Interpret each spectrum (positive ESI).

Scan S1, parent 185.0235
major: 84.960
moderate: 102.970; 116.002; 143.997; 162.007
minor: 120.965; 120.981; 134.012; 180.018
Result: Reads as calcium adduct ion (CaC5H9N2O3+). Observed at 5.2 min.

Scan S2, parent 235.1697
major: 235.169 [C15H23O2+ (precursor)]
moderate: 57.070 [C4H9+ from *C(C)(C)C]; 179.107 [C11H15O2+ from *c1cc(C=O)cc(C(C)(C)C)c1O]
minor: 57.913; 91.055; 113.930
Result: [M+H]+ of C15H22O2, probably 3,5-Ditert-butyl-4-hydroxybenzaldehyde, CC(C)(C)c1cc(C=O)cc(C(C)(C)C)c1O. Observed at 5.3 min.
Ranked candidates for C15H22O2 [M+H]+: 3,5-Ditert-butyl-4-hydroxybenzaldehyde, CC(C)(C)c1cc(C=O)cc(C(C)(C)C)c1O 88%; 3,5-Di-tert-butylsalicylaldehyde, CC(C)(C)c1cc(C=O)c(O)c(C(C)(C)C)c1 6%; none of these 6%

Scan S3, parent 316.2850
major: 87.044 [C4H7O2+]; 316.284 [C18H38NO3+ (precursor)]
moderate: 256.263 [C16H34NO+ loss of C2H4O2]
minor: 83.876; 88.075 [C4H10NO+]; 191.123
Result: Ion C18H38NO3+, likely [M+H]+ of C18H37NO3; structure open. Observed at 5.3 min.
Ranked candidates for C18H37NO3 [M+H]+: 2-[dodecyl(2-hydroxyethyl)amino]ethyl acetate, CCCCCCCCCCCCN(CCO)CCOC(C)=O 11%; none of these 89%

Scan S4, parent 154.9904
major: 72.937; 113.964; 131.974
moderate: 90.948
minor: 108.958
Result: Reads as inorganic or metal-containing ion. Observed at 5.4 min.

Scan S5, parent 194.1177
major: 135.044 [C8H7O2+ loss of C3H9N]; 194.117 [C11H16NO2+ (precursor)]
moderate: 58.066 [C3H8N+]
minor: 107.049 [C7H7O+ loss of C4H9NO]; 111.968; 129.979
Result: Tentatively (4-carboxyphenyl)methyl-trimethylazanium, C[N+](C)(C)Cc1ccc(C(=O)O)cc1 (C11H16NO2, [M]+). Observed at 5.7 min.
Ranked candidates for C11H16NO2 [M]+: (4-carboxyphenyl)methyl-trimethylazanium, C[N+](C)(C)Cc1ccc(C(=O)O)cc1 58%; (3-carboxyphenyl)methyl-trimethylazanium, C[N+](C)(C)Cc1cccc(C(=O)O)c1 6%; none of these 36%

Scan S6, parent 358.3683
major: 358.368 [C22H48NO2+ (precursor)]
moderate: 88.076 [C4H10NO+]; 340.356 [C22H46NO+ loss of H2O]
minor: 53.905; 83.966; 87.044 [C4H7O2+]; 87.054
Result: The ion is C22H48NO2+. Observed at 5.8 min.
Ranked candidates for C22H44O2 [M+NH4]+: behenic-acid, CCCCCCCCCCCCCCCCCCCCCC(=O)O 21%; none of these 79%

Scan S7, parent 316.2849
major: 87.044 [C4H7O2+]; 256.263 [C16H34NO+ loss of C2H4O2]; 316.284 [C18H38NO3+ (precursor)]
moderate: 88.076 [C4H10NO+]; 102.091 [C5H12NO+]
minor: 83.986; 132.832; 182.780; 200.964
Result: Ion C18H38NO3+, likely [M+H]+ of C18H37NO3; structure open. Observed at 5.9 min.
Ranked candidates for C18H37NO3 [M+H]+: 2-[dodecyl(2-hydroxyethyl)amino]ethyl acetate, CCCCCCCCCCCCN(CCO)CCOC(C)=O 51%; none of these 49%

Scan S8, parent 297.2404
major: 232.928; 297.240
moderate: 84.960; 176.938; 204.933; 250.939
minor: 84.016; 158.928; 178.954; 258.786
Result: Reads as inorganic or metal-containing ion. Observed at 5.9 min.

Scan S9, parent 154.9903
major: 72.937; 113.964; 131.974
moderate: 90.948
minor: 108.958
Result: Reads as inorganic or metal-containing ion. Observed at 6.0 min.

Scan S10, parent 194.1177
major: 135.044 [C8H7O2+ loss of C3H9N]; 194.117 [C11H16NO2+ (precursor)]
moderate: 58.066 [C3H8N+]
minor: 111.968; 129.979
Result: Tentatively (4-carboxyphenyl)methyl-trimethylazanium, C[N+](C)(C)Cc1ccc(C(=O)O)cc1 (C11H16NO2, [M]+). Observed at 6.0 min.
Ranked candidates for C11H16NO2 [M]+: (4-carboxyphenyl)methyl-trimethylazanium, C[N+](C)(C)Cc1ccc(C(=O)O)cc1 58%; (3-carboxyphenyl)methyl-trimethylazanium, C[N+](C)(C)Cc1cccc(C(=O)O)c1 6%; none of these 36%

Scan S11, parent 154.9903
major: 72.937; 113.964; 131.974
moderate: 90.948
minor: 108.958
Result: Reads as inorganic or metal-containing ion. Observed at 6.3 min.

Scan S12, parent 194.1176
major: 135.044 [C8H7O2+ loss of C3H9N]; 194.117 [C11H16NO2+ (precursor)]
moderate: 58.066 [C3H8N+]
minor: 111.968; 129.979
Result: Tentatively (4-carboxyphenyl)methyl-trimethylazanium, C[N+](C)(C)Cc1ccc(C(=O)O)cc1 (C11H16NO2, [M]+). Observed at 6.3 min.
Ranked candidates for C11H16NO2 [M]+: (4-carboxyphenyl)methyl-trimethylazanium, C[N+](C)(C)Cc1ccc(C(=O)O)cc1 58%; (3-carboxyphenyl)methyl-trimethylazanium, C[N+](C)(C)Cc1cccc(C(=O)O)c1 6%; none of these 36%

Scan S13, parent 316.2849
major: 87.044 [C4H7O2+]; 256.263 [C16H34NO+ loss of C2H4O2]; 316.285 [C18H38NO3+ (precursor)]
moderate: 88.076 [C4H10NO+]
minor: 55.918; 55.977; 102.092 [C5H12NO+]; 297.971
Result: Ion C18H38NO3+, likely [M+H]+ of C18H37NO3; structure open. Observed at 6.4 min.
Ranked candidates for C18H37NO3 [M+H]+: 2-[dodecyl(2-hydroxyethyl)amino]ethyl acetate, CCCCCCCCCCCCN(CCO)CCOC(C)=O 51%; none of these 49%

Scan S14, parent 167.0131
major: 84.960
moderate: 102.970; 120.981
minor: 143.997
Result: Reads as inorganic or metal-containing ion. Observed at 6.4 min.

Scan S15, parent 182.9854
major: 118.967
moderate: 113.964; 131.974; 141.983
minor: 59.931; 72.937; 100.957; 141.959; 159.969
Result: Reads as inorganic or metal-containing ion. Observed at 6.5 min.

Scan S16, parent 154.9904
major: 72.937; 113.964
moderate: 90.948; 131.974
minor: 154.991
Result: Reads as inorganic or metal-containing ion. Observed at 6.7 min.

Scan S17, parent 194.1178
major: 135.044 [C8H7O2+ loss of C3H9N]; 194.117 [C11H16NO2+ (precursor)]
moderate: 58.066 [C3H8N+]
minor: 111.968; 129.979
Result: Tentatively (4-carboxyphenyl)methyl-trimethylazanium, C[N+](C)(C)Cc1ccc(C(=O)O)cc1 (C11H16NO2, [M]+). Observed at 6.7 min.
Ranked candidates for C11H16NO2 [M]+: (4-carboxyphenyl)methyl-trimethylazanium, C[N+](C)(C)Cc1ccc(C(=O)O)cc1 58%; (3-carboxyphenyl)methyl-trimethylazanium, C[N+](C)(C)Cc1cccc(C(=O)O)c1 6%; none of these 36%

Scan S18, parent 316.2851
major: 87.044 [C4H7O2+]; 256.264 [C16H34NO+ loss of C2H4O2]; 316.285 [C18H38NO3+ (precursor)]
moderate: 102.091 [C5H12NO+]
minor: 72.076; 88.076 [C4H10NO+]; 135.973; 136.153; 230.247 [C14H32NO+ loss of C4H6O2]; 274.276
Result: Ion C18H38NO3+, likely [M+H]+ of C18H37NO3; structure open. Observed at 6.9 min.
Ranked candidates for C18H37NO3 [M+H]+: 2-[dodecyl(2-hydroxyethyl)amino]ethyl acetate, CCCCCCCCCCCCN(CCO)CCOC(C)=O 52%; none of these 48%

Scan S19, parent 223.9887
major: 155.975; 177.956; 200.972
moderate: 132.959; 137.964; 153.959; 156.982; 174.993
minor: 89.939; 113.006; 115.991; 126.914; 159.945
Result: Reads as inorganic or metal-containing ion. Observed at 7.0 min.

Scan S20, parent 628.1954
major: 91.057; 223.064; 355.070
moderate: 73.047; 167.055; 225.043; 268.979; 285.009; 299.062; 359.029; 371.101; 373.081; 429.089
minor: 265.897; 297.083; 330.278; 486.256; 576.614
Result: Reads as siloxane background ion. Observed at 7.1 min.

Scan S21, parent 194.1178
major: 135.044 [C8H7O2+ loss of C3H9N]; 194.117 [C11H16NO2+ (precursor)]
moderate: 58.066 [C3H8N+]
minor: 107.049 [C7H7O+ loss of C4H9NO]
Result: Tentatively (4-carboxyphenyl)methyl-trimethylazanium, C[N+](C)(C)Cc1ccc(C(=O)O)cc1 (C11H16NO2, [M]+). Observed at 7.2 min.
Ranked candidates for C11H16NO2 [M]+: (4-carboxyphenyl)methyl-trimethylazanium, C[N+](C)(C)Cc1ccc(C(=O)O)cc1 58%; (3-carboxyphenyl)methyl-trimethylazanium, C[N+](C)(C)Cc1cccc(C(=O)O)c1 6%; none of these 36%

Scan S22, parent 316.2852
major: 87.044 [C4H7O2+]; 256.263 [C16H34NO+ loss of C2H4O2]; 316.284 [C18H38NO3+ (precursor)]
minor: 82.095; 88.076 [C4H10NO+]; 91.904; 102.091 [C5H12NO+]; 162.945; 188.988; 215.876; 230.247 [C14H32NO+ loss of C4H6O2]
Result: Ion C18H38NO3+, likely [M+H]+ of C18H37NO3; structure open. Observed at 7.2 min.
Ranked candidates for C18H37NO3 [M+H]+: 2-[dodecyl(2-hydroxyethyl)amino]ethyl acetate, CCCCCCCCCCCCN(CCO)CCOC(C)=O 51%; none of these 49%

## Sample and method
Acquired on: Q Exactive
Method: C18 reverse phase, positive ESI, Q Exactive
Run type: blank
Dataset: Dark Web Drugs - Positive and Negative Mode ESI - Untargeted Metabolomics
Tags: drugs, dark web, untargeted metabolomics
